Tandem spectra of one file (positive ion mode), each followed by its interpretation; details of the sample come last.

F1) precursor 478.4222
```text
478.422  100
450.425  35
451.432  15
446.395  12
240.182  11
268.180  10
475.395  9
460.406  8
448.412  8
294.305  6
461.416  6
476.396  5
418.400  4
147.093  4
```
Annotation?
Mass differences fit CH4O to 446.395, C2H4O2 to 418.400. No confident formula. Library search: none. Elutes at 7.9 min.

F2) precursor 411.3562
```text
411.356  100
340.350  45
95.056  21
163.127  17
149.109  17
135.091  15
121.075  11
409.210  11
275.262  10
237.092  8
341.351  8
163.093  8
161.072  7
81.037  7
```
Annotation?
Fragments with one fitting formula: 135.091 C8H11N2+. No confident formula. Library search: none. Elutes at 7.9 min.

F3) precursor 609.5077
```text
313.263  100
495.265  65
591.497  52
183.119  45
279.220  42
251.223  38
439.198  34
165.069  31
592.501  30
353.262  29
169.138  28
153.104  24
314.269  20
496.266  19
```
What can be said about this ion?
Mass differences fit H2O to 591.497. No confident formula. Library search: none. Elutes at 7.8 min.

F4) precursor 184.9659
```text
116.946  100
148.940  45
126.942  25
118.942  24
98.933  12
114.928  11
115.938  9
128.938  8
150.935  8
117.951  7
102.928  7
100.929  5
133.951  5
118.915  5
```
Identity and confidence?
Likely inorganic or metal-containing ion. Estimated probability 0.80. Elutes at 9.4 min.

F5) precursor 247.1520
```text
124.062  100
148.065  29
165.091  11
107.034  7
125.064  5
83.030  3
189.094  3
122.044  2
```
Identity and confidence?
Fragments with one fitting formula: 107.034 C3H7O4+. No confident formula. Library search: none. Elutes at 7.9 min.

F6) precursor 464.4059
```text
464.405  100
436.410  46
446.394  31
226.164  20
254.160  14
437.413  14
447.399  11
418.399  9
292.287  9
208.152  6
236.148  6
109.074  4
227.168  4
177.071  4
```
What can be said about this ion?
Mass differences fit H2O to 446.394, CO to 436.410, CH2O2 to 418.399. No confident formula. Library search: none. Elutes at 7.2 min.

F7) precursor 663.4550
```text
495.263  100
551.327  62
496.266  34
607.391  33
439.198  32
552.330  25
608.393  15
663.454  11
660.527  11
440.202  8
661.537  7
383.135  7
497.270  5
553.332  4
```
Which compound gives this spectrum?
The ion is C42H64O4P+. This scan alone may not settle the call. Elutes at 8.3 min.

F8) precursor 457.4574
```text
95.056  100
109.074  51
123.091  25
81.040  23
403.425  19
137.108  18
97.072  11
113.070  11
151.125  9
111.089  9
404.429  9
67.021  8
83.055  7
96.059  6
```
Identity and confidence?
Mass differences fit 3 H2O to 403.425. Fragments with one fitting formula: 123.091 C7H11N2+. No confident formula. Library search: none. Elutes at 7.3 min.

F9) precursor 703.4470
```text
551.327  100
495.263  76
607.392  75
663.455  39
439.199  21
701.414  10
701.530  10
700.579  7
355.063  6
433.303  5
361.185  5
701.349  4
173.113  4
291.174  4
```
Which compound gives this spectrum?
Ion formula probably C42H65NaO5P+. Estimated probability 0.87. Elutes at 8.5 min.
Assigned peaks: 495.263 = C28H41NaO4P+ | 607.392 = C38H56O4P+ (C4H9NaO lost) | 663.455 = C42H64O4P+ (HNaO lost)

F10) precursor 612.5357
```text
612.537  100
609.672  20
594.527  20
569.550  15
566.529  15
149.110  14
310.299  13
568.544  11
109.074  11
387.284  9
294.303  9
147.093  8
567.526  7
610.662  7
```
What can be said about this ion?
Mass differences fit CO2 to 568.544, CH2O2 to 566.529. No confident formula. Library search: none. Elutes at 9.0 min.

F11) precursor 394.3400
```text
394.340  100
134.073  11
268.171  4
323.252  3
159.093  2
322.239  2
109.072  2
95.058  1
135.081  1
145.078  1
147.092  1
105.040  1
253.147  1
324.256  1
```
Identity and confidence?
Fragments with one fitting formula: 135.081 C9H11O+. No confident formula. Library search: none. Elutes at 7.3 min.

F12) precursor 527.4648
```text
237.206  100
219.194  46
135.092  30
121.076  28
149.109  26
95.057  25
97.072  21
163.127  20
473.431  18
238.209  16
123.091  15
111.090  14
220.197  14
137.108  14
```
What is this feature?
Mass differences fit 3 H2O to 473.431. Fragments with one fitting formula: 121.076 C7H9N2+. No confident formula. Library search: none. Elutes at 7.0 min.

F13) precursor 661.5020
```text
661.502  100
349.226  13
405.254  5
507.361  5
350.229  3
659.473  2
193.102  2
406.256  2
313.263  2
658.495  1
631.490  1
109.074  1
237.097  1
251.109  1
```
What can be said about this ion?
Mass differences fit CH2O to 631.490. No confident formula. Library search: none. Elutes at 7.6 min.

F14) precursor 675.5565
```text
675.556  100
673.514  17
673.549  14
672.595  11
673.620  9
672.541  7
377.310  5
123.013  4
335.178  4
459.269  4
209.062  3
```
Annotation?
Likely inorganic or metal-containing ion. Estimated probability 0.65. Elutes at 8.8 min.

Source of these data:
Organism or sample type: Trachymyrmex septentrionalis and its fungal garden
MS platform: impact HD
Material: fungus garden
Chamber: bottom
Latitude and longitude as deposited: 39.71 N, 74.66 W
Extract: dichloromethane:methanol 2:1
Dataset: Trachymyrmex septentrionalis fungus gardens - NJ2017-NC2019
